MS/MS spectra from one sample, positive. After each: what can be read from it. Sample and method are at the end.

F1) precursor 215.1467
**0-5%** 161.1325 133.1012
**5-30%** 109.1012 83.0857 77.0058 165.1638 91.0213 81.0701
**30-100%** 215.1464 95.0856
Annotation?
Likely formula C12H22OS ([M+H]+, ion C12H23OS+). Confidence 0.84. RT 8.0 min.
Assigned peaks: 77.0058 = C2H5OS+ (loss of C10H18) | 81.0701 = C6H9+ (loss of C6H14OS) | 83.0857 = C6H11+ (loss of C6H12OS) | 91.0213 = C3H7OS+ (loss of C9H16) | 95.0856 = C7H11+ (loss of C5H12OS) | 109.1012 = C8H13+ (loss of C4H10OS) | 133.1012 = C10H13+ (loss of C2H10OS) | 161.1325 = C12H17+ (loss of H6OS) | 165.1638 = C12H21+ (loss of H2OS) | 215.1464 = C12H23OS+ precursor

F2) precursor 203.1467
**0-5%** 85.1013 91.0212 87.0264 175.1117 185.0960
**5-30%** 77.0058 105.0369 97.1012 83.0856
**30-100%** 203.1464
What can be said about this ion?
Likely formula C11H22OS ([M+H]+, ion C11H23OS+). Confidence 0.72. RT 8.0 min.
Assigned peaks: 77.0058 = C2H5OS+ (loss of C9H18) | 83.0856 = C6H11+ (loss of C5H12OS) | 85.1013 = C6H13+ (loss of C5H10OS) | 87.0264 = C4H7S+ (loss of C7H16O) | 91.0212 = C3H7OS+ (loss of C8H16) | 97.1012 = C7H13+ (loss of C4H10OS) | 105.0369 = C4H9OS+ (loss of C7H14) | 203.1464 = C11H23OS+ precursor

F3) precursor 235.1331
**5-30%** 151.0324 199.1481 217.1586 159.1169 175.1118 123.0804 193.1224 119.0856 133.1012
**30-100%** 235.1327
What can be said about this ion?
Composition C14H19O3+; not identified further. May be an in-source fragment. Confidence 0.99. RT 8.1 min.
Assigned peaks: 119.0856 = C9H11+ (loss of C5H8O3) | 123.0804 = C8H11O+ (loss of C6H8O2) | 133.1012 = C10H13+ (loss of C4H6O3) | 159.1169 = C12H15+ (loss of C2H4O3) | 175.1118 = C12H15O+ (loss of C2H4O2) | 193.1224 = C12H17O2+ (loss of C2H2O) | 235.1327 = C14H19O3+ precursor

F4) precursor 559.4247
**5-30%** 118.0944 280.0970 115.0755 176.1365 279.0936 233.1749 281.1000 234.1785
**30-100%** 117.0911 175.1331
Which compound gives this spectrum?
Likely formula C27H56O10 ([M+NH4]+, ion C27H60NO10+). The selected precursor is its M+1 isotope peak. Confidence 0.91. RT 8.4 min.

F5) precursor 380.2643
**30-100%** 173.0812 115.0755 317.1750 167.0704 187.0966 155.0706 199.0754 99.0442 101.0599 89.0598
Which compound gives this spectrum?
Low-mass fragments fit 173.0812 C8H13O4+, 167.0704 C9H11O3+, 155.0706 C8H11O3+, 115.0755 C6H11O2+, 101.0599 C5H9O2+, 99.0442 C5H7O2+, 89.0598 C4H9O2+. RT 8.7 min.

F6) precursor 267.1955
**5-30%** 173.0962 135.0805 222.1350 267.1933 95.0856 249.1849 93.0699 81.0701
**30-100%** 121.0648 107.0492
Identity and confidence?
Likely formula C16H26O3 ([M+H]+, ion C16H27O3+). Confidence 0.81. RT 8.7 min.
Assigned peaks: 81.0701 = C6H9+ (loss of C10H18O3) | 93.0699 = C7H9+ (loss of C9H18O3) | 95.0856 = C7H11+ (loss of C9H16O3) | 107.0492 = C7H7O+ (loss of C9H20O2) | 121.0648 = C8H9O+ (loss of C8H18O2) | 135.0805 = C9H11O+ (loss of C7H16O2) | 249.1849 = C16H25O2+ (loss of H2O) | 267.1933 = C16H27O3+ precursor
Ranked candidates for C16H26O3 [M+H]+: 5% FA 16:3+1O, CCC=CCC1C(=O)CCC1CCCCCC(=O)O | 4% 3,4-Dimethyl-5-propyl-2-furanheptanoic acid, CCCc1oc(CCCCCCC(=O)O)c(C)c1C | 91% other

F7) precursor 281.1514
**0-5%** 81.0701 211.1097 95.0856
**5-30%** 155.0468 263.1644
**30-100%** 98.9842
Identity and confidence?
Formula candidates: C12H26O5P+, score 0.29. RT 8.7 min.

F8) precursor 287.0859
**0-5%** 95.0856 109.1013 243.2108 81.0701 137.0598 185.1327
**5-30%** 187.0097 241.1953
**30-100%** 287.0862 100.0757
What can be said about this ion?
Low-mass fragments fit 100.0757 C5H10NO+, 95.0856 C7H11+, 81.0701 C6H9+. RT 8.8 min.

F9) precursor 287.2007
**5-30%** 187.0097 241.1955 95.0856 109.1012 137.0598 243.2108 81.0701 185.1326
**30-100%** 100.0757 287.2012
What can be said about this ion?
Tentative composition C19H27O2+. RT 8.8 min.

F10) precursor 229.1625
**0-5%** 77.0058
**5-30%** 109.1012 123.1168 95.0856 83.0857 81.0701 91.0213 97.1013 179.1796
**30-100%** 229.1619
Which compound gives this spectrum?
Tentative composition C13H25OS+. Confidence 0.67. RT 8.8 min.
Assigned peaks: 77.0058 = C2H5OS+ (loss of C11H20) | 81.0701 = C6H9+ (loss of C7H16OS) | 83.0857 = C6H11+ (loss of C7H14OS) | 91.0213 = C3H7OS+ (loss of C10H18) | 95.0856 = C7H11+ (loss of C6H14OS) | 97.1013 = C7H13+ (loss of C6H12OS) | 109.1012 = C8H13+ (loss of C5H12OS) | 123.1168 = C9H15+ (loss of C4H10OS) | 179.1796 = C13H23+ (loss of H2OS) | 229.1619 = C13H25OS+ precursor

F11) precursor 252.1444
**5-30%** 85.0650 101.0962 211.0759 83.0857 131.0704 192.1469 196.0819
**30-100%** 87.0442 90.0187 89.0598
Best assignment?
Tentative composition C10H22NO6+. Confidence 0.60. RT 8.9 min.
Assigned peaks: 83.0857 = C6H11+ (loss of C4H11NO6) | 85.0650 = C5H9O+ (loss of C5H13NO5) | 87.0442 = C4H7O2+ (loss of C6H15NO4) | 89.0598 = C4H9O2+ (loss of C6H13NO4) | 90.0187 = C2H4NO3+ (loss of C8H18O3) | 101.0962 = C6H13O+ (loss of C4H9NO5) | 131.0704 = C6H11O3+ (loss of C4H11NO3) | 196.0819 = C6H14NO6+ (loss of C4H8)
Ranked candidates for C10H18O6 [M+NH4]+: 15% Triethylene glycol diacetate, CC(=O)OCCOCCOCCOC(C)=O | 85% other

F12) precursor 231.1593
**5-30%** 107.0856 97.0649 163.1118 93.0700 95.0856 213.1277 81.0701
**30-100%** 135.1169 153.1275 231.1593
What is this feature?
Tentatively 11-methoxy-11-oxoundecanoic acid, COC(=O)CCCCCCCCCC(=O)O or a related isomer (C12H22O4, [M+H]+). Confidence 0.51. RT 8.9 min.
Assigned peaks: 81.0701 = C6H9+ (loss of C6H14O4) | 93.0700 = C7H9+ (loss of C5H14O4) | 95.0856 = C7H11+ (loss of C5H12O4) | 97.0649 = C6H9O+ (loss of C6H14O3) | 107.0856 = C8H11+ (loss of C4H12O4) | 135.1169 = C10H15+ (loss of C2H8O4) | 153.1275 = C10H17O+ (loss of C2H6O3) | 163.1118 = C11H15O+ (loss of CH8O3) | 231.1593 = C12H23O4+ precursor
Ranked candidates for C12H22O4 [M+H]+: 16% 11-methoxy-11-oxoundecanoic acid, COC(=O)CCCCCCCCCC(=O)O | 13% Dodecanedioic acid, O=C(O)CCCCCCCCCCC(=O)O | 71% other

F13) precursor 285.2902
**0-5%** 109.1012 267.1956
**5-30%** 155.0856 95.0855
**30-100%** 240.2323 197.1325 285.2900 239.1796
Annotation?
[M+H]+ of C17H36N2O; probably N-[3-(Dimethylamino)propyl]dodecanamide, CCCCCCCCCCCC(=O)NCCCN(C)C or a near isomer. RT 9.0 min.

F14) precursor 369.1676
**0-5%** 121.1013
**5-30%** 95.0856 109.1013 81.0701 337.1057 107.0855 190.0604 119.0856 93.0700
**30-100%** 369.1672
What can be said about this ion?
Likely formula C20H26O5 ([M+Na]+, ion C20H26NaO5+). Confidence 0.82. RT 9.0 min.
Assigned peaks: 81.0701 = C6H9+ | 93.0700 = C7H9+ | 95.0856 = C7H11+ | 107.0855 = C8H11+ | 109.1013 = C8H13+ | 119.0856 = C9H11+ | 190.0604 = C9H11NaO3+• | 369.1672 = C20H26NaO5+ precursor

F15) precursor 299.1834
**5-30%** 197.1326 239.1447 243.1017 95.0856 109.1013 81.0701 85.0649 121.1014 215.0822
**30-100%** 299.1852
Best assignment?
Low-mass fragments fit 109.1013 C8H13+, 95.0856 C7H11+, 85.0649 C5H9O+, 81.0701 C6H9+. RT 9.0 min.

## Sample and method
Source given for the study: environmental samples
Instrument: Q Exactive
Preparation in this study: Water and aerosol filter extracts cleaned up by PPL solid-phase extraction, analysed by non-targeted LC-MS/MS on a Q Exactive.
Material: aerosol filter extract
Data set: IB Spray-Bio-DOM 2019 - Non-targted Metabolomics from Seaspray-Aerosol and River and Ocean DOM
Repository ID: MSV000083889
